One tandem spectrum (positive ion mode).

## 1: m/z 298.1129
166.0703 999
237.0067 160
223.1244 139
136.0578 136
298.1111 119 precursor
202.9943 109
196.0457 105 C6H6N5O3+
110.0867 102
167.0742 102
255.9350 102
156.9797 95
237.1181 88
276.0083 88
194.9903 82
The ion is C11H16N5O5+. This scan alone may not settle the call. Elutes at 2.3 min.

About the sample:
Source: Mus musculus
Acquired on: maXis
Sample metadata: health: autism spectrum disorder model
Study: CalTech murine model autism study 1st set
